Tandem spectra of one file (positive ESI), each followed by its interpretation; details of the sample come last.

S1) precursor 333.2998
strong (>30%): 57.0704 [C4H9+] 71.0858 [C5H11+] 85.1012 [C6H13+] 89.0598 151.0966 [C6H15O4+ (C13H26 lost)]
medium (5-30%): 91.0543 [C7H7+] 107.0700 [C4H11O3+] 133.0856 137.0598
weak (<5%): 63.0357 69.0702 83.0855 157.0513 241.2714
-> Tentatively 2-[2-(2-tridecoxyethoxy)ethoxy]ethanol, CCCCCCCCCCCCCOCCOCCOCCO or a related isomer (C19H40O4, [M+H]+). Likely class: Organooxygen compounds. Retention 7.2 min.
Candidates for C19H40O4 [M+H]+, with the chance of each: 2-[2-(2-tridecoxyethoxy)ethoxy]ethanol, CCCCCCCCCCCCCOCCOCCOCCO: 0.64 | 2-[2-[2-(11-methyldodecoxy)ethoxy]ethoxy]ethanol, CC(C)CCCCCCCCCCOCCOCCOCCO: 0.04 | other: 0.32

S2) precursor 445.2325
strong (>30%): 445.2325 [precursor]
medium (5-30%): 179.0680 [C8H12NaO3+] 259.0342 [C8H13NaO6P+ (C12H26O lost)] 287.1014 [C11H21NaO5P+ (C9H18O2 lost)] 315.0968 [C12H21NaO6P+ (C8H18O lost)] 333.1075 [C12H23NaO7P+ (C8H16 lost)] 343.1644 [C15H29NaO5P+ (C5H10O2 lost)] 371.1595 [C16H29NaO6P+ (C4H10O lost)] 389.1697 [C16H31NaO7P+ (C4H8 lost)]
weak (<5%): 177.0288 [C4H11NaO4P+] 231.0392 [C7H13NaO5P+] 241.0240 289.1191 [C13H22O5P+ (C7H17NaO2 lost)] 345.1805 [C15H31NaO5P+ (C5H8O2 lost)]
-> [M+Na]+ of C20H39O7P; best candidate, uncertain: dibutyl 2-dibutoxyphosphorylbutanedioate, CCCCOC(=O)CC(C(=O)OCCCC)P(=O)(OCCCC)OCCCC. Likely class: Organic phosphonic acids and derivatives. Retention 7.3 min.
Candidates for C20H39O7P [M+Na]+, with the chance of each: dibutyl 2-dibutoxyphosphorylbutanedioate, CCCCOC(=O)CC(C(=O)OCCCC)P(=O)(OCCCC)OCCCC: 0.54 | CC(C)COC(=O)CC(C(=O)OCC(C)C)P(=O)(OCC(C)C)OCC(C)C (in silico): 0.06 | other: 0.40

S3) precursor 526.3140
strong (>30%): 88.0393 [C3H6NO2+] 106.0499 [C3H8NO3+] 341.3050 [C21H41O3+ (C3H8NO6P lost)]
medium (5-30%): 57.0704 [C4H9+] 60.0448 [C2H6NO+] 71.0857 [C5H11+] 85.1013 [C6H13+] 95.0855 [C7H11+] 97.1011 [C7H13+] 98.9841 [H4O4P+] 155.0102 [C3H8O5P+] 173.0208 [C3H10O6P+] 227.2004 [C14H27O2+] 421.2703 [C21H42O6P+ (C3H7NO3 lost)]
-> Tentatively the lipid LPS 18:0 (C24H48NO9P, [M+H]+). Retention 6.8 min.

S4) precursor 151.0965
strong (>30%): 89.0597 [C4H9O2+ (C2H6O2 lost)]
medium (5-30%): 67.0546 [C5H7+ (CH8O4 lost)] 68.9428 81.0700 95.0854 107.0703 [C4H11O3+ (C2H4O lost)]
weak (<5%): 93.0689 109.1013 133.1012
-> [M+H]+ of C6H14O4; best candidate, uncertain: Triethylene glycol, OCCOCCOCCO. Likely class: Organooxygen compounds. Retention 7.3 min.
Candidates for C6H14O4 [M+H]+, with the chance of each: Triethylene glycol, OCCOCCOCCO: 0.61 | other: 0.39

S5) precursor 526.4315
strong (>30%): 57.0704 [C4H9+] 71.0858 [C5H11+] 85.1011 [C6H13+] 89.0597 133.0858
medium (5-30%): 69.0701 [C5H9+] 111.1163 [C8H15+] 126.8591 177.1114 312.2046 327.2003 [C14H31O8+ (C13H29N lost)] 341.3051 352.1165 509.4029 [C27H57O8+ (NH3 lost)]
-> Tentatively CCCCCCCCCCCCCOCCOCCOCCOCCOCCOCCOCCO or a related isomer (C27H56O8, [M+NH4]+). Likely class: Organooxygen compounds. Retention 7.0 min.
Candidates for C27H56O8 [M+NH4]+, with the chance of each: CCCCCCCCCCCCCOCCOCCOCCOCCOCCOCCOCCO: 0.69 | CC(C)CCCCCCCCCCOCCOCCOCCOCCOCCOCCOCCO: 0.04 | other: 0.27

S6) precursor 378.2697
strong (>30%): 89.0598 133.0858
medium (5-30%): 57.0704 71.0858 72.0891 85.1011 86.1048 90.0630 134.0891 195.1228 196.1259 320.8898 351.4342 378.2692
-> Small ions: 133.0858 C6H13O3+, 89.0598 C4H9O2+, 85.1011 C6H13+, 71.0858 C5H11+, 57.0704 C4H9+. Retention 7.4 min.

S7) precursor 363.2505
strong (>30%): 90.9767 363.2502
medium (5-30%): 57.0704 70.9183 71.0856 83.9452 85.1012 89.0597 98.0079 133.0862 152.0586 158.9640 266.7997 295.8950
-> Ion formula probably C20H36NaO4+. Another ion of the same compound would help confirm this. Retention 6.9 min.

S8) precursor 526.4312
strong (>30%): 89.0598 133.0859
medium (5-30%): 57.0704 [C4H9+] 71.0859 [C5H11+] 85.1013 [C6H13+] 177.1121 327.2011 [C14H31O8+ (C13H29N lost)]
weak (<5%): 87.0442 99.1169 183.2110 221.1386 283.1752 509.4052
-> Tentatively CCCCCCCCCCCCCOCCOCCOCCOCCOCCOCCOCCO or a related isomer (C27H56O8, [M+NH4]+). Likely class: Organooxygen compounds. Retention 7.3 min.
Candidates for C27H56O8 [M+NH4]+, with the chance of each: CCCCCCCCCCCCCOCCOCCOCCOCCOCCOCCOCCO: 0.70 | CC(C)CCCCCCCCCCOCCOCCOCCOCCOCCOCCOCCO: 0.04 | other: 0.26

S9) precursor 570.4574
strong (>30%): 57.0704 [C4H9+] 71.0858 [C5H11+] 85.1012 [C6H13+] 89.0597 [C4H9O2+] 133.0859 [C6H13O3+]
medium (5-30%): 69.0702 [C5H9+] 87.0441 [C4H7O2+] 99.1169 [C7H15+] 177.1119 [C8H17O4+] 371.2282 [C16H35O9+ (C13H29N lost)]
weak (<5%): 73.0651 [C4H9O+] 97.1012 [C7H13+] 117.0910 [C6H13O2+] 553.4320 [C29H61O9+ (NH3 lost)]
-> Tentatively CCCCCCCCCCCCCOCCOCCOCCOCCOCCOCCOCCOCCO or a related isomer (C29H60O9, [M+NH4]+). Likely class: Organooxygen compounds. Retention 7.0 min.
Candidates for C29H60O9 [M+NH4]+, with the chance of each: CCCCCCCCCCCCCOCCOCCOCCOCCOCCOCCOCCOCCO: 0.41 | CC(C)CCCCCCCCCCOCCOCCOCCOCCOCCOCCOCCOCCO: 0.10 | other: 0.49

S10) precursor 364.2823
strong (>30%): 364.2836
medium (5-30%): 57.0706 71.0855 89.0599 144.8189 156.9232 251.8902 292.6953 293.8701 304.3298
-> The ion is C20H39NNaO3+. Another ion of the same compound would help confirm this. Retention 6.9 min.

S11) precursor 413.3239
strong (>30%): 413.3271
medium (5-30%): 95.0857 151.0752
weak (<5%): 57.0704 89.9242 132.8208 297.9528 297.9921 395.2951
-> Small ions: 95.0857 C7H11+, 57.0704 C4H9+. Retention 7.4 min.

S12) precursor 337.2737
strong (>30%): 64.9778 67.0546 [C5H7+] 81.0700 [C6H9+] 95.0855 [C7H11+] 109.1011 [C8H13+] 337.2736 [precursor]
medium (5-30%): 55.0547 [C4H7+] 57.0339 [C3H5O+] 69.0702 [C5H9+] 83.0856 [C6H11+] 97.1013 [C7H13+] 121.1015 [C9H13+] 123.1169 [C9H15+] 263.2371 [C18H31O+ (C3H6O2 lost)]
-> Tentatively the lipid MG 18:2 (C21H38O4, [M+H-H2O]+). Retention 7.4 min.

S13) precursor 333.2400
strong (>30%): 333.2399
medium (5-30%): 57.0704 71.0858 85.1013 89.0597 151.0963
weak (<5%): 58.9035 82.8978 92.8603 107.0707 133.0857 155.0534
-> Small ions: 151.0963 C6H15O4+, 133.0857 C6H13O3+, 107.0707 C4H11O3+, 89.0597 C4H9O2+, 85.1013 C6H13+, 71.0858 C5H11+, 57.0704 C4H9+. Retention 7.3 min.

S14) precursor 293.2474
strong (>30%): 67.0546 [C5H7+] 81.0700 [C6H9+] 95.0855 [C7H11+ (C12H22O2 lost)] 109.1012 [C8H13+ (C11H20O2 lost)]
medium (5-30%): 93.0699 [C7H9+] 107.0855 [C8H11+ (C11H22O2 lost)] 121.1011 [C9H13+ (C10H20O2 lost)] 123.1168 [C9H15+ (C10H18O2 lost)] 135.1168 [C10H15+ (C9H18O2 lost)] 137.1325 [C10H17+ (C9H16O2 lost)] 173.1325 243.2105 [C18H27+ (CH6O2 lost)] 261.2211 [C18H29O+ (CH4O lost)] 293.2474 [precursor]
-> Tentatively the lipid FA 18:3 methyl ester (C19H32O2, [M+H]+). Retention 7.3 min.

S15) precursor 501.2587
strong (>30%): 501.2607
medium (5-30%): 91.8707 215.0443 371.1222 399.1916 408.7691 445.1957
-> Neutral losses: C4H8 to 445.1957. Ranked ion formulas (unconfirmed): C23H43NaO8P+ (75% of fragment height). Retention 7.2 min.

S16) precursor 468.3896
strong (>30%): 57.0704 [C4H9+] 71.0858 [C5H11+] 85.1011 [C6H13+] 89.0597 133.0858
medium (5-30%): 99.1169 [C7H15+] 111.1162 [C8H15+] 124.8289 177.1118 193.1175 194.0624 283.0498 283.1731 451.3629 [C24H51O7+ (NH3 lost)]
-> Tentatively Hexaethylene glycol monododecyl ether, CCCCCCCCCCCCOCCOCCOCCOCCOCCOCCO or a related isomer (C24H50O7, [M+NH4]+). Likely class: Organooxygen compounds. Retention 6.8 min.
Candidates for C24H50O7 [M+NH4]+, with the chance of each: Hexaethylene glycol monododecyl ether, CCCCCCCCCCCCOCCOCCOCCOCCOCCOCCO: 0.56 | other: 0.44

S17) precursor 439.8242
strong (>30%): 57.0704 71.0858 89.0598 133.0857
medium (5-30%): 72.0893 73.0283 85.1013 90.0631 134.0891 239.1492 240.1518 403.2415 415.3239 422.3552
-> Small ions: 133.0857 C6H13O3+, 89.0598 C4H9O2+, 85.1013 C6H13+, 73.0283 C3H5O2+, 71.0858 C5H11+, 57.0704 C4H9+. Retention 7.1 min.

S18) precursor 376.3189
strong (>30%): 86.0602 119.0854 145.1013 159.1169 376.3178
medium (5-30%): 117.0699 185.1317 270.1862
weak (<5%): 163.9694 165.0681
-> Small ions: 159.1169 C12H15+, 145.1013 C11H13+, 119.0854 C9H11+, 117.0699 C9H9+, 86.0602 C4H8NO+. Retention 7.4 min.

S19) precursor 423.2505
strong (>30%): 180.9896 [C4H6O6P+]
medium (5-30%): 152.9947 [C3H6O5P+] 162.9790 [C4H4O5P+] 199.0000 [C4H8O7P+] 237.0522 [C8H14O6P+ (C12H26O lost)]
weak (<5%): 57.0704 134.9840 293.1141 311.1251
-> [M+H]+ of C20H39O7P; best candidate, uncertain: dibutyl 2-dibutoxyphosphorylbutanedioate, CCCCOC(=O)CC(C(=O)OCCCC)P(=O)(OCCCC)OCCCC. Likely class: Organic phosphonic acids and derivatives. Retention 7.3 min.
Candidates for C20H39O7P [M+H]+, with the chance of each: dibutyl 2-dibutoxyphosphorylbutanedioate, CCCCOC(=O)CC(C(=O)OCCCC)P(=O)(OCCCC)OCCCC: 0.63 | other: 0.37

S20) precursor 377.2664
strong (>30%): 57.0704 [C4H9+] 71.0858 [C5H11+] 89.0597 133.0860 195.1228 377.2671 [precursor]
medium (5-30%): 85.1013 [C6H13+] 107.0704 [C4H11O3+] 151.0961 [C6H15O4+] 177.1123
weak (<5%): 73.0653 86.0602 145.1012 [C11H13+] 146.1045
-> Probably MG 18:2, C21H38O4, as [M+Na]+. Another ion of the same compound would help confirm this. Retention 7.4 min.

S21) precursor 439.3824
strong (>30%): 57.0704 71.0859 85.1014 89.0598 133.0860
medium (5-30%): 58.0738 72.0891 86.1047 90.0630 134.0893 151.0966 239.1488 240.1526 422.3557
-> C23H52NO6+; most likely C23H48O6 as [M+NH4]+. No structure assigned. Likely class: Organooxygen compounds. What was isolated is the M+1 isotope of that ion. Retention 7.1 min.

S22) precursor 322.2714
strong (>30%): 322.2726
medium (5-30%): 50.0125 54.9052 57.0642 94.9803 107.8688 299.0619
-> The ion is C18H37NNaO2+. Another ion of the same compound would help confirm this. Retention 7.3 min.

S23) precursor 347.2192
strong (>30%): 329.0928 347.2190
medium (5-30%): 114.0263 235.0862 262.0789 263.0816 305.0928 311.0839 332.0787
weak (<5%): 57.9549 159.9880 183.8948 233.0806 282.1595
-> Ion formula probably C19H32NaO4+. This scan alone may not settle the call. Retention 6.9 min.

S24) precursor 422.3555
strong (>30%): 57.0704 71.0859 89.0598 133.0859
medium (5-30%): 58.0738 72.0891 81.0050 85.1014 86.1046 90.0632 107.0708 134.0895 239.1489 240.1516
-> C23H49O6+; most likely C23H48O6 as [M+H]+. No structure assigned. Likely class: Organooxygen compounds. What was isolated is the M+1 isotope of that ion. Retention 7.3 min.

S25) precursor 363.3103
strong (>30%): 89.0597 90.9766 133.0859
medium (5-30%): 57.0703 [C4H9+] 71.0859 [C5H11+] 83.9254 85.1012 [C6H13+] 141.1503 158.9641 177.1119 195.1223 [C8H19O5+ (C12H24 lost)]
-> Tentatively 3,6,9,12-Tetraoxatetracosan-1-ol, CCCCCCCCCCCCOCCOCCOCCOCCO or a related isomer (C20H42O5, [M+H]+). Likely class: Organooxygen compounds. Retention 7.2 min.
Candidates for C20H42O5 [M+H]+, with the chance of each: 3,6,9,12-Tetraoxatetracosan-1-ol, CCCCCCCCCCCCOCCOCCOCCOCCO: 0.60 | 2-[2-[2-[2-(3-methylundecoxy)ethoxy]ethoxy]ethoxy]ethanol, CCCCCCCCC(C)CCOCCOCCOCCOCCO: 0.04 | 2-[2-[2-[2-(5-methylundecoxy)ethoxy]ethoxy]ethoxy]ethanol, CCCCCCC(C)CCCCOCCOCCOCCOCCO: 0.03 | other: 0.33

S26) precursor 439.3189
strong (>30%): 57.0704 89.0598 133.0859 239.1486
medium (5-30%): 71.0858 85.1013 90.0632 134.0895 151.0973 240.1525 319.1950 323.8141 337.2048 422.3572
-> Small ions: 151.0973 C7H11N4+, 133.0859 C6H13O3+, 89.0598 C4H9O2+, 85.1013 C6H13+, 71.0858 C5H11+. Ranked ion formulas (unconfirmed): C22H48O6P+ (41% of fragment height). Retention 7.4 min.

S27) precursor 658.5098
strong (>30%): 57.0704 [C4H9+] 71.0858 [C5H11+] 85.1013 [C6H13+] 89.0598 [C4H9O2+] 133.0858 [C6H13O3+]
medium (5-30%): 87.0440 [C4H7O2+] 177.1118 [C8H17O4+]
weak (<5%): 69.0703 [C5H9+] 73.0650 [C4H9O+] 83.0858 99.1168 [C7H15+] 111.1168 [C8H15+] 117.0910 [C6H13O2+] 125.1321
-> Tentatively C13-Alcohol-10-ethoxylate, CCCCCCCCCCCCCOCCOCCOCCOCCOCCOCCOCCOCCOCCOCCO or a related isomer (C33H68O11, [M+NH4]+). Likely class: Organooxygen compounds. Retention 7.0 min.
Candidates for C33H68O11 [M+NH4]+, with the chance of each: C13-Alcohol-10-ethoxylate, CCCCCCCCCCCCCOCCOCCOCCOCCOCCOCCOCCOCCOCCOCCO: 0.38 | CC(C)CCCCCCCCCCOCCOCCOCCOCCOCCOCCOCCOCCOCCOCCO: 0.04 | other: 0.58

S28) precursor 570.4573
strong (>30%): 89.0597 [C4H9O2+] 133.0858 [C6H13O3+]
medium (5-30%): 57.0704 [C4H9+] 71.0859 [C5H11+] 85.1013 [C6H13+] 91.9792 177.1124 [C8H17O4+] 297.3413 312.1870 345.7154 371.2275 [C16H35O9+ (C13H29N lost)] 374.8139
weak (<5%): 194.9185 195.9030
-> Tentatively CCCCCCCCCCCCCOCCOCCOCCOCCOCCOCCOCCOCCO or a related isomer (C29H60O9, [M+NH4]+). Likely class: Organooxygen compounds. Retention 7.4 min.
Candidates for C29H60O9 [M+NH4]+, with the chance of each: CCCCCCCCCCCCCOCCOCCOCCOCCOCCOCCOCCOCCO: 0.53 | CC(C)CCCCCCCCCCOCCOCCOCCOCCOCCOCCOCCOCCO: 0.05 | CCCCCCCCCCCC(C)OCCOCCOCCOCCOCCOCCOCCOCCO: 0.04 | other: 0.38

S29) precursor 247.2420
strong (>30%): 81.0700 [C6H9+ (C12H22 lost)] 93.0699 [C7H9+ (C11H22 lost)] 95.0855 [C7H11+ (C11H20 lost)] 107.0855 [C8H11+ (C10H20 lost)] 121.1011 [C9H13+ (C9H18 lost)] 124.0869 135.1167 [C10H15+ (C8H16 lost)] 149.1325 [C11H17+ (C7H14 lost)] 247.2419 [precursor]
medium (5-30%): 67.0546 [C5H7+ (C13H24 lost)] 79.0544 [C6H7+ (C12H24 lost)] 109.1011 [C8H13+ (C10H18 lost)] 163.1481 [C12H19+ (C6H12 lost)] 177.1636 [C13H21+ (C5H10 lost)]
-> The ion is C18H31+. Retention 7.0 min.

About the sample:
Acquired on: Q Exactive
Run type: pooled QC
Method: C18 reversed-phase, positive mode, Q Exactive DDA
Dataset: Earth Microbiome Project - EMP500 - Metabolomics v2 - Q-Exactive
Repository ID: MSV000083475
